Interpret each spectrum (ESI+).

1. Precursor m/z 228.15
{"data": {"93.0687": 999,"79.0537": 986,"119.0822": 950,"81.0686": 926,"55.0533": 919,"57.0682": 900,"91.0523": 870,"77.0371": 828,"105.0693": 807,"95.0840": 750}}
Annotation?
Not annotated. tR 29.6 min.

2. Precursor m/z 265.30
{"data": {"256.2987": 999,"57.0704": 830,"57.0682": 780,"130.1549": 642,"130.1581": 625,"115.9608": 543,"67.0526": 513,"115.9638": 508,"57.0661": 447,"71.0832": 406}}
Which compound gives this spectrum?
Low-mass fragments fit 57.0704 C4H9+. tR 29.6 min.

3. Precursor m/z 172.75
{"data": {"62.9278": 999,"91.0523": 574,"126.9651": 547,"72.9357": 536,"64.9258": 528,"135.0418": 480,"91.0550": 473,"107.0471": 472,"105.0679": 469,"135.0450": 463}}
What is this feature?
Unassigned. tR 29.6 min.

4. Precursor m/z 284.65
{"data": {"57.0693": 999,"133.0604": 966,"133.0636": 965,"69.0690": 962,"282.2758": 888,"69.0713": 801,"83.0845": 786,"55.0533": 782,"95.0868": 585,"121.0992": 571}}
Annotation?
No annotation. tR 29.6 min.

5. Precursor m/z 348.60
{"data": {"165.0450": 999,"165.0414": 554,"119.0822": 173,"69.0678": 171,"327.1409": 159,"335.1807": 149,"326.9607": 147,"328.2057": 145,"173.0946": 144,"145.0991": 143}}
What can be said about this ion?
No confident match or formula. tR 29.6 min.

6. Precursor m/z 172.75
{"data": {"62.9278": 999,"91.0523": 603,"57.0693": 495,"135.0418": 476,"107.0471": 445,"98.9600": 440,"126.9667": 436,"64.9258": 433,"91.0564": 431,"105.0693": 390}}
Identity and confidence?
Unassigned. tR 29.7 min.

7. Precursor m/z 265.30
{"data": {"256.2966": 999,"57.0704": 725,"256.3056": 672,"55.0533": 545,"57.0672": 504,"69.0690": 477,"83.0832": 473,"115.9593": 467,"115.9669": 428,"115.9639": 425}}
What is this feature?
Low-mass fragments fit 57.0704 C4H9+. tR 29.7 min.

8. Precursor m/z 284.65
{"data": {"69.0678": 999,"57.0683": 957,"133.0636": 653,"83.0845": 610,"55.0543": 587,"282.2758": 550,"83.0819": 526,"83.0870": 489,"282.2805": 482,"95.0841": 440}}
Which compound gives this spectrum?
Low-mass fragments fit 55.0543 C4H7+. tR 29.7 min.

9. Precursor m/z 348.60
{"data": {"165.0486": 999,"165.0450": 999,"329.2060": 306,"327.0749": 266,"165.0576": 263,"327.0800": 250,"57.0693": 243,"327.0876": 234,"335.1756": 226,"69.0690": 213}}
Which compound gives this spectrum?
No confident match or formula. tR 29.7 min.

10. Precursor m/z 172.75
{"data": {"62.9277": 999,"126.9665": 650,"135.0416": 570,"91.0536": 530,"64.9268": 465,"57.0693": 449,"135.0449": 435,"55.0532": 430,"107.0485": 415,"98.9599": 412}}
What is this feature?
No annotation. tR 29.7 min.

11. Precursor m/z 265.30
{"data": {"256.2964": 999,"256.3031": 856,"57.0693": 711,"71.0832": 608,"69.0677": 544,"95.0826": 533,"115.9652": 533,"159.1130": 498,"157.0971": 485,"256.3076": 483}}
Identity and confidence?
No confident match or formula. tR 29.7 min.

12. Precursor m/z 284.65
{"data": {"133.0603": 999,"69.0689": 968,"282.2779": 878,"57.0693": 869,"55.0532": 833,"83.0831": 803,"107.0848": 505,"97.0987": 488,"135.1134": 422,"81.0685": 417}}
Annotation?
Unknown. tR 29.7 min.

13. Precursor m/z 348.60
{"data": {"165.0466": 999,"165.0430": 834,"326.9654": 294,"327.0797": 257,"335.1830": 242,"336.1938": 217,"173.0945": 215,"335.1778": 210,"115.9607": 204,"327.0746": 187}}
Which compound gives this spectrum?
Unknown. tR 29.7 min.

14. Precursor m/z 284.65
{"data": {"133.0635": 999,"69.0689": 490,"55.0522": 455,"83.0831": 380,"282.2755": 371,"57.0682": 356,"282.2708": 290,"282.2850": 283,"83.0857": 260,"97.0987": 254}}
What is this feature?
Low-mass fragments fit 83.0857 C6H11+. tR 29.7 min.

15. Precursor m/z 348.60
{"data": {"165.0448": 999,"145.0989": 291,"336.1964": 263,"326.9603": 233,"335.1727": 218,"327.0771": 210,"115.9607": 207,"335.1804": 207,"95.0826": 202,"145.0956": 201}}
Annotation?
Unassigned. tR 29.7 min.

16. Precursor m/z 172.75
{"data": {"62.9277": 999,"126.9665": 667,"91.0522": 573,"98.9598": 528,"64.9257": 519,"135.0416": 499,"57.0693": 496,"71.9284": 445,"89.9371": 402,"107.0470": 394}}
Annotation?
No confident match or formula. tR 29.7 min.

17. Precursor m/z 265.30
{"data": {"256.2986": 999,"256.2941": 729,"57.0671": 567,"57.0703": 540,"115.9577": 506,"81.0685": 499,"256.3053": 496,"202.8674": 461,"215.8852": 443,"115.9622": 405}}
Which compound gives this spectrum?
Low-mass fragments fit 57.0703 C4H9+. tR 29.7 min.

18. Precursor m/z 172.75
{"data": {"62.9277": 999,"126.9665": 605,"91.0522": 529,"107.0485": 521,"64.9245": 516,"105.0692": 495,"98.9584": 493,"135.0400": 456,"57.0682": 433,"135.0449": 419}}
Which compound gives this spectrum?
Unknown. tR 29.7 min.

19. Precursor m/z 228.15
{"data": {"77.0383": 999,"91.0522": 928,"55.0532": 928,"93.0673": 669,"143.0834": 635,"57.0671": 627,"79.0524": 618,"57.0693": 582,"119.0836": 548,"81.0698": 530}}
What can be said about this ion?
Low-mass fragments fit 81.0698 C6H9+, 77.0383 C6H5+. tR 29.7 min.

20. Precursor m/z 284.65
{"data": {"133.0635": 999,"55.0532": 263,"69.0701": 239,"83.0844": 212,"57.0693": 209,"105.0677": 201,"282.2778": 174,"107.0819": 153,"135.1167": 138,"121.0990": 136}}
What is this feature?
Low-mass fragments fit 69.0701 C5H9+. tR 29.7 min.

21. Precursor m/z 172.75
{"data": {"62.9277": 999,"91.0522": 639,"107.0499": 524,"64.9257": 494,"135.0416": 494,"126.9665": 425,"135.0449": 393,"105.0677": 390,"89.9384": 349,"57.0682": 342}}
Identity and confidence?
Unknown. tR 29.7 min.

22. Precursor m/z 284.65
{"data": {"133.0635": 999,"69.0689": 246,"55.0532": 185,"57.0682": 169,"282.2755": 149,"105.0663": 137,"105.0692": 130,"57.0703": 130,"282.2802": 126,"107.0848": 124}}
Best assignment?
Low-mass fragments fit 57.0703 C4H9+. tR 29.7 min.

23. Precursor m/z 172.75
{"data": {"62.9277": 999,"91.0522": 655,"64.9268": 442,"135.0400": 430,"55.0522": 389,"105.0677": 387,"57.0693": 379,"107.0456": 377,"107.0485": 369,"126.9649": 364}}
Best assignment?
Not annotated. tR 29.7 min.

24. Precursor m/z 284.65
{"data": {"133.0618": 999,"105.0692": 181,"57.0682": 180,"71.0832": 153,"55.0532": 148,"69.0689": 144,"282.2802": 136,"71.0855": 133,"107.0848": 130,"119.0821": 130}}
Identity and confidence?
Low-mass fragments fit 71.0855 C5H11+. tR 29.7 min.

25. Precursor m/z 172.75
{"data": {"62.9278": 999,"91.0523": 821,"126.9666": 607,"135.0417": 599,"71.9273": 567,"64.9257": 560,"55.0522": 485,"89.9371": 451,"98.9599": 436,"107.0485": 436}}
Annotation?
No annotation. tR 29.7 min.

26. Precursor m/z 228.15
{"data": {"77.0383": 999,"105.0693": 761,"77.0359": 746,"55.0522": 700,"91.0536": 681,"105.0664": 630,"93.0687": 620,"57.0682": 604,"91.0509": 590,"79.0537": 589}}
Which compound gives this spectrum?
Low-mass fragments fit 77.0383 C6H5+. tR 29.7 min.

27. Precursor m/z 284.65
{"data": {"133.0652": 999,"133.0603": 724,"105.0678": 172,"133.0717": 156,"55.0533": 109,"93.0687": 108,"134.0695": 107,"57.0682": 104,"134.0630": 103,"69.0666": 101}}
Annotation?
Unknown. tR 29.7 min.

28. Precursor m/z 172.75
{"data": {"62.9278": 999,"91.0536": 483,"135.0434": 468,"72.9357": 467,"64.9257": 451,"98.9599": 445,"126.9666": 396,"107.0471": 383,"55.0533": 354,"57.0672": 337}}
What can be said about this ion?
Unknown. tR 29.7 min.

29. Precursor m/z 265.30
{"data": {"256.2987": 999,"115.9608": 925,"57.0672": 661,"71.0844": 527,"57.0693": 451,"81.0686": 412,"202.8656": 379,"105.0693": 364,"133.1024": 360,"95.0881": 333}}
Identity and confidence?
Not annotated. tR 29.7 min.

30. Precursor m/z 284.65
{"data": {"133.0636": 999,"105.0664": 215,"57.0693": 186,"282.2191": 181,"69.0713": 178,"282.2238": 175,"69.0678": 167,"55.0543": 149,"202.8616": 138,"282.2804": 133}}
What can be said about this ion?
Low-mass fragments fit 55.0543 C4H7+. tR 29.8 min.

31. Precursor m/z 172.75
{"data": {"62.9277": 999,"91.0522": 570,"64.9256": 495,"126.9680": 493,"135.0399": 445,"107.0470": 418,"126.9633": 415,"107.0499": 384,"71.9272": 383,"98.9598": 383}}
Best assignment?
No annotation. tR 29.8 min.

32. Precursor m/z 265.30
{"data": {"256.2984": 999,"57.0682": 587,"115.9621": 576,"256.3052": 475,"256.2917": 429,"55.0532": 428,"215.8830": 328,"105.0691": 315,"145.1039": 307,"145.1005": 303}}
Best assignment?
Unassigned. tR 29.8 min.

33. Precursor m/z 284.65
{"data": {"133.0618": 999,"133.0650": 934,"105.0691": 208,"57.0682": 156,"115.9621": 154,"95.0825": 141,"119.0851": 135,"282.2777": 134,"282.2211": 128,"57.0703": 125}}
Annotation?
Low-mass fragments fit 57.0703 C4H9+. tR 29.8 min.

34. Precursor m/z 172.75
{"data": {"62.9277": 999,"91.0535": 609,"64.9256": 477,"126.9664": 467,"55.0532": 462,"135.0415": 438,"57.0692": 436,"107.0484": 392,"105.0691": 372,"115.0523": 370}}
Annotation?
Not annotated. tR 29.8 min.

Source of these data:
Organism listed for the study: Water
Method: in-house method, reversed-phase LC-HRMS
Material: drinking water passive sampler extract
Repository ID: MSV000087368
